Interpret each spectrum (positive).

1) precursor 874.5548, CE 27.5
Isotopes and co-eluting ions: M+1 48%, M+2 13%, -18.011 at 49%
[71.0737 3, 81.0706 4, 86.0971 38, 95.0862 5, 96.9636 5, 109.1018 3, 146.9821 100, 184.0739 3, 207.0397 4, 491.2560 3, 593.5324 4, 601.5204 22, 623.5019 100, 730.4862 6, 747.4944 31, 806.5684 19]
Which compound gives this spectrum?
By mass alone: 95.0862 C7H11+, 86.0971 C5H12N+. No formula scored well. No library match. Elutes at 10.4 min.

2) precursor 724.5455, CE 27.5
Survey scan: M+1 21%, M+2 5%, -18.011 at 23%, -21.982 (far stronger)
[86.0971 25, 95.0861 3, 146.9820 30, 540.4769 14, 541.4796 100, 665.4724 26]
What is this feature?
Lipid SM 34:2;O2 (C39H77N2O6P, [M+Na]+); chains and positions are not fixed. What was isolated is the M+1 isotope of that ion. Elutes at 8.5 min.

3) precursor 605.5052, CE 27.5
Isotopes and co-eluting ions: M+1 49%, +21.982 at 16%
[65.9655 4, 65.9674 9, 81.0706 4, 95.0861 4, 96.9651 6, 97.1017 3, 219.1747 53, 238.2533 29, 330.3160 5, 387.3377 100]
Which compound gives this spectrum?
Tentative formulas, best first: C40H65N2O2+, score 0.80. The first would be C40H64N2O2 as [M+H]+. Assuming C40H65N2O2+: fragment formulas: 387.3377 C25H43N2O+, 330.3160 C23H40N+, 238.2533 C16H32N+, 219.1747 C15H23O+, 95.0861 C7H11+, 81.0706 C6H9+. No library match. Elutes at 9.6 min.

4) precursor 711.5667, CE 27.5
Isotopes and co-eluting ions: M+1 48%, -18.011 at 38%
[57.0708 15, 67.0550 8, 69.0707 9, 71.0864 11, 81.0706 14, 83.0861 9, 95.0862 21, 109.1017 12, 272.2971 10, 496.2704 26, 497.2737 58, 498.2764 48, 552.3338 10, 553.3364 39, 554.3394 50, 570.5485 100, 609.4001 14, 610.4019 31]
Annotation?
Precursor loses C2H8NO4P to 570.5485. By mass alone: 109.1017 C8H13+, 95.0862 C7H11+, 83.0861 C6H11+, 81.0706 C6H9+, 71.0864 C5H11+, 69.0707 C5H9+, 67.0550 C5H7+. No formula scored well. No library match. Elutes at 10.7 min.

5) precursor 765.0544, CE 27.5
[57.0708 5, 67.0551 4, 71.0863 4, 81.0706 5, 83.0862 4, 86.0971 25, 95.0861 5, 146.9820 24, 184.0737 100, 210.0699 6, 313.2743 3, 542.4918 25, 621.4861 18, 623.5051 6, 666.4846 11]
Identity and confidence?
By mass alone: 95.0861 C7H11+, 86.0971 C5H12N+. No formula scored well. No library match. The spectrum may be mixed. Elutes at 9.8 min.

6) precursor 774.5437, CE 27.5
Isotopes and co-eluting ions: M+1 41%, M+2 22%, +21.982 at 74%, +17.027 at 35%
[67.0551 32 (C5H7+), 69.0707 16 (C5H9+), 79.0549 17 (C6H7+), 81.0706 31 (C6H9+), 86.0971 17 (C5H12N+), 91.0549 23 (C7H7+), 93.0705 28 (C7H9+), 95.0862 31 (C7H11+), 105.0704 19 (C8H9+), 119.0861 22 (C9H11+), 121.1016 20 (C9H13+), 131.0860 17 (C10H11+), 146.9821 43, 184.0738 69 (C5H15NO4P+), 292.3002 23 (C20H38N+), 385.2745 100 (C25H37O3+), 390.2776 34 (C20H41NO4P+), 591.5237 18]
Identity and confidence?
Tentative composition C45H77NO7P+. Class: Glycerophospholipids. Elutes at 10.3 min.

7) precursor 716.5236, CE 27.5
[86.0971 6 (C5H12N+), 184.0736 100 (C5H15NO4P+), 575.5043 4 (C37H67O4+ loss of C2H8NO4P)]
Which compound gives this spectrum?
Likely formula C39H74NO8P ([M+H]+, ion C39H75NO8P+). Class: Glycerophospholipids. The spectrum may be mixed. Elutes at 10.5 min.
Possible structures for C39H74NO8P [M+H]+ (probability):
  CCCCCCC=CCCCCCCCC(=O)OCC(COP(=O)(O)OCCNC)OC(=O)CCCCCCCC=CCCCCCCC (in silico) 0.07
  CCCCCCC=CCCCCCCCC(=O)OC(COC(=O)CCCCCCCC=CCCCCCCC)COP(=O)(O)OCCNC (in silico) 0.04
  not listed 0.89

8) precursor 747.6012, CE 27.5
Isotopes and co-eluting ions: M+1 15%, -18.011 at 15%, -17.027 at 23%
[86.0971 6 (C5H12N+), 184.0738 100 (C5H15NO4P+), 185.0772 28, 186.0780 17]
Which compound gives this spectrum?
Tentative composition C41H84N2O7P+. This ion alone may not settle the call. Elutes at 11.0 min.

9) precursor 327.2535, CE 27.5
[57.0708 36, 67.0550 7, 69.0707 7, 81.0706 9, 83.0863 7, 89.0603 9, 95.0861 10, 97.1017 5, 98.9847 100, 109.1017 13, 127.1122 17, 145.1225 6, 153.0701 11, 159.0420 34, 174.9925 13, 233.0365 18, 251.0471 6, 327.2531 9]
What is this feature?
Tentative composition C19H35O4+. Possibly formed in the source. The spectrum may be mixed. Elutes at 8.8 min.

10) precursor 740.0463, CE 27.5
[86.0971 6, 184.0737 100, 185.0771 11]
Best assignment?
By mass alone: 86.0971 C5H12N+. Tentative formulas, best first: C23H23N3O23P+, score 0.09. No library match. The spectrum may be mixed. Elutes at 9.9 min.

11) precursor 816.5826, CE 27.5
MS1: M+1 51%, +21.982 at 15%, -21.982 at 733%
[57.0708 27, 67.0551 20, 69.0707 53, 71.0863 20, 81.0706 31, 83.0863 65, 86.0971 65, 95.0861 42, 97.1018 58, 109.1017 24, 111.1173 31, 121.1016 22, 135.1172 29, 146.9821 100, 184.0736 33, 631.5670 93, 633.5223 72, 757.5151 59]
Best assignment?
By mass alone: 135.1172 C10H15+, 121.1016 C9H13+, 111.1173 C8H15+, 109.1017 C8H13+, 97.1018 C7H13+, 95.0861 C7H11+, 86.0971 C5H12N+, 83.0863 C6H11+, 81.0706 C6H9+, 71.0863 C5H11+, 69.0707 C5H9+, 67.0551 C5H7+. No formula scored well. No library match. Elutes at 10.5 min.

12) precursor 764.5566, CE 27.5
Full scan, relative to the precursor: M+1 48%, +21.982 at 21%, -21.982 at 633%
[67.0551 5 (C5H7+), 69.0343 5 (C4H5O+), 69.0707 4 (C5H9+), 81.0706 6 (C6H9+), 86.0971 30 (C5H12N+), 95.0861 7 (C7H11+), 97.0654 4, 102.1282 4, 109.1016 4, 121.1016 4 (C9H13+), 146.9820 60 (C2H5NaO4P+), 184.0737 100, 185.0771 42, 186.0780 44, 187.0813 10, 279.2687 12 (C19H35O+), 581.4914 7, 705.4839 17 (C39H71NaO7P+ loss of C3H9N)]
Annotation?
Tentative composition C42H80NNaO7P+. Class: Glycerophospholipids. Elutes at 11.1 min.

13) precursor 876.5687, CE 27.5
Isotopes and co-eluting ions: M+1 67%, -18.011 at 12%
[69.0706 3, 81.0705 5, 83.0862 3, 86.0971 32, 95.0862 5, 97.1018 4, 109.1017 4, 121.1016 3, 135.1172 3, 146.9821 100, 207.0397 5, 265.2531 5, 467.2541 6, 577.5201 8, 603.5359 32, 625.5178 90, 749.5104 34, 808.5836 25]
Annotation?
By mass alone: 95.0862 C7H11+, 86.0971 C5H12N+. No formula scored well. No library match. Elutes at 11.1 min.

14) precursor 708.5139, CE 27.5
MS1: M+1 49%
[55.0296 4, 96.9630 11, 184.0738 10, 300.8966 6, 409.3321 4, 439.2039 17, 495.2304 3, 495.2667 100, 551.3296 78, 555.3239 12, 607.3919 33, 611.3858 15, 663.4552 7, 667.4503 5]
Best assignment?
Tentative formulas, best first: C44H71NO4P+, score 0.09. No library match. Elutes at 11.7 min.

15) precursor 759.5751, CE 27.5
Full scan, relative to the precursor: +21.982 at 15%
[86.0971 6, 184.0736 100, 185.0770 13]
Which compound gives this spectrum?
A weak lead: PC 34:2, C42H80NO8P, [M+H]+. What was isolated is the M+1 isotope of that ion. Elutes at 11.3 min.

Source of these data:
Species: Homo sapiens
Acquired on: Thermo Q Exactive Orbitrap
Material: adipose tissue
Extract: acetonitrile phase (polar lipids)
Clinical group: healthy
Sample: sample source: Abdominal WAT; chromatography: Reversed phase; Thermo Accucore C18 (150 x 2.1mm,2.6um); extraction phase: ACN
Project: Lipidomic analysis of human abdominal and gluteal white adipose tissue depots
